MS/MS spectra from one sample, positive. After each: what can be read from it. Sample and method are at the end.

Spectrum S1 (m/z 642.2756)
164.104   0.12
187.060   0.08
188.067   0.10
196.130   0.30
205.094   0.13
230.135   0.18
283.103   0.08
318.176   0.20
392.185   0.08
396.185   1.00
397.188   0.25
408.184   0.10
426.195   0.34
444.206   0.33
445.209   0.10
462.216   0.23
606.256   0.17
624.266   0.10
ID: Losses from the precursor: H2O to 624.266, 2 H2O to 606.256, C6H12O6 to 462.216. No formula scored well. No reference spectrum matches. Observed at 172 s.

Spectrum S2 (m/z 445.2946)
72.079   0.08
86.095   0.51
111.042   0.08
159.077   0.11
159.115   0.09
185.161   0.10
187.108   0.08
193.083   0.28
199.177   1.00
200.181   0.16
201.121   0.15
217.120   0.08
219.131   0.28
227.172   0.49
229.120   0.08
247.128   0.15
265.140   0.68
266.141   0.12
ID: Low-mass fragments fit 86.095 C5H12N+, 72.079 C4H10N+. No formula scored well. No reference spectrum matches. Observed at 173 s.

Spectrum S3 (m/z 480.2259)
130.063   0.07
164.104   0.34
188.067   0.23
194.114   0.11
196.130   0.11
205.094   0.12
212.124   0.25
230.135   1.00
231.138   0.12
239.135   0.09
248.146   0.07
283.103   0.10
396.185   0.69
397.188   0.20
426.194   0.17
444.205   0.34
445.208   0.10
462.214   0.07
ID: Losses from the precursor: 2 H2O to 444.205, 3 H2O to 426.194. No formula scored well. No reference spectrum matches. Observed at 175 s.

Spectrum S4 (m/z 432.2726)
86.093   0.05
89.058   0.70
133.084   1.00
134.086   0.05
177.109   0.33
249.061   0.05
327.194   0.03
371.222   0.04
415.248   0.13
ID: Losses from the precursor: NH3 to 415.248. Low-mass fragments fit 89.058 C4H9O2+. Candidate ion formulas, none certain: C20H38N3O7+ (93% of fragment height). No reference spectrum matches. Observed at 178 s.

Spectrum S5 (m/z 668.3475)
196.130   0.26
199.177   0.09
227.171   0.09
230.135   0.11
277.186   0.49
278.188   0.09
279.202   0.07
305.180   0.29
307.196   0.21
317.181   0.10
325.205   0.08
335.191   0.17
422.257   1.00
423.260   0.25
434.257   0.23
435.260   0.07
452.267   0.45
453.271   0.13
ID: Candidate ion formulas, none certain: C34H54NO10S+ (97% of fragment height). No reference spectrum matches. Observed at 182 s.

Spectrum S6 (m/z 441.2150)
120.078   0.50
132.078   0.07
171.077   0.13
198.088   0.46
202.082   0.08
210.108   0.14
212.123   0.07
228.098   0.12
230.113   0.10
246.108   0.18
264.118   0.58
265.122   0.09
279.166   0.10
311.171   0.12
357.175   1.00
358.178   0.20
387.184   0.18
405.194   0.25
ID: Losses from the precursor: 2 H2O to 405.194, 3 H2O to 387.184, C6H10O5 to 279.166. No formula scored well. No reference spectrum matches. Observed at 186 s.

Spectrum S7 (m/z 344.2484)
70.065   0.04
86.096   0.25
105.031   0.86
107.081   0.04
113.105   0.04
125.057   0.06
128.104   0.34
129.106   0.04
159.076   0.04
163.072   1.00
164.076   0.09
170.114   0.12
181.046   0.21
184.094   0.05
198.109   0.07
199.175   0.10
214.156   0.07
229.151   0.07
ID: Ion formula probably C17H32N3O4+. What was isolated is the M+2 isotope of that ion. Estimated probability 0.52. Observed at 192 s.

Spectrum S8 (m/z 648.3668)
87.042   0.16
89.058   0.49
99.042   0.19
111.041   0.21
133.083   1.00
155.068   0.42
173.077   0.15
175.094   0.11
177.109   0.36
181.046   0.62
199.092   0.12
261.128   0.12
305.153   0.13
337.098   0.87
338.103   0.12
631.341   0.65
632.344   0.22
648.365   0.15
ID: Losses from the precursor: NH3 to 631.341. Low-mass fragments fit 87.042 C4H7O2+. No formula scored well. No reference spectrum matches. Observed at 201 s.

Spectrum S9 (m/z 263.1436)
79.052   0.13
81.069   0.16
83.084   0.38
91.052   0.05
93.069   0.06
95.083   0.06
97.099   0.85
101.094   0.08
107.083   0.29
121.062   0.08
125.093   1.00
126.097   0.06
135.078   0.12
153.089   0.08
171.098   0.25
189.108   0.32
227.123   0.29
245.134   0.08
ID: Losses from the precursor: 2 H2O to 227.123. Low-mass fragments fit 83.084 C6H11+. No formula scored well. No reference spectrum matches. Observed at 208 s.

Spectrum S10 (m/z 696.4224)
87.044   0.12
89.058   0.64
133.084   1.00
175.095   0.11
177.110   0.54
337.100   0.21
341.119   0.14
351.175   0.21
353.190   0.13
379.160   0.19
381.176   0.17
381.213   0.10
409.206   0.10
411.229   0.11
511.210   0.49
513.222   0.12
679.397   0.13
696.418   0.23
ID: Losses from the precursor: NH3 to 679.397. Low-mass fragments fit 87.044 C4H7O2+. Candidate ion formulas, none certain: C39H58N3O8+ (100% of fragment height). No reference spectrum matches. Observed at 215 s.

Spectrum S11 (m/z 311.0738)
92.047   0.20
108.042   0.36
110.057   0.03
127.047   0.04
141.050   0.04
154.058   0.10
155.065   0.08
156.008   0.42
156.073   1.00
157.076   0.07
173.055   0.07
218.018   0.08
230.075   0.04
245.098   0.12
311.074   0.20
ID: Candidate ion formulas, none certain: C10H19N2O5S2+ (92% of fragment height). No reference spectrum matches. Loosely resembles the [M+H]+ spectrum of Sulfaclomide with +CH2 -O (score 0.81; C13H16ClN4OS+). Observed at 232 s.

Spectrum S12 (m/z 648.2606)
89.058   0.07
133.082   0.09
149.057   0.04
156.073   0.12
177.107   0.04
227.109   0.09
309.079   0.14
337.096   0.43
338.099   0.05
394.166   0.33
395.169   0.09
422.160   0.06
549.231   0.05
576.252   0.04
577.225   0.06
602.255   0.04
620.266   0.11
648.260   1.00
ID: Losses from the precursor: CO to 620.266. No formula scored well. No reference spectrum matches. Observed at 253 s.

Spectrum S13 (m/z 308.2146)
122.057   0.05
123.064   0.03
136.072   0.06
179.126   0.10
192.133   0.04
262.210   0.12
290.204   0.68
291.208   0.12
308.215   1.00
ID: Losses from the precursor: H2O to 290.204, CH2O2 to 262.210. No formula scored well. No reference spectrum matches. Observed at 254 s.

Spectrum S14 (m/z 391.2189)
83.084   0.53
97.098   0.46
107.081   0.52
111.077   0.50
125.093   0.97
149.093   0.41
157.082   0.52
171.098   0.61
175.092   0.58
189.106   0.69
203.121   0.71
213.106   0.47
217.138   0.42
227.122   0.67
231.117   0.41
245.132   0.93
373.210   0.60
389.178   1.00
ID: Losses from the precursor: H2O to 373.210. No formula scored well. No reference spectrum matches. Observed at 268 s.

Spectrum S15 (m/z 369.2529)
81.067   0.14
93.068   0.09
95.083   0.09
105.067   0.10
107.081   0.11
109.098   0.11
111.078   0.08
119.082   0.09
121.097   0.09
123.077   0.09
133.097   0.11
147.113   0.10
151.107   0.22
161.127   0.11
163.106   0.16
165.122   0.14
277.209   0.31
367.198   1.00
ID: Low-mass fragments fit 165.122 C6H17N2O3+, 163.106 C6H15N2O3+. No formula scored well. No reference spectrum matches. Observed at 269 s.

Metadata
Sample origin: Homo sapiens
Mass spectrometer: maXis
Preparation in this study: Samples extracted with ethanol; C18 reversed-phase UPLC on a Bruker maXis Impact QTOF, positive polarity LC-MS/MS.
Clinical group: healthy late preterm infant
Method: C18 RP-UPLC maXis Impact positive mode
Material: feces
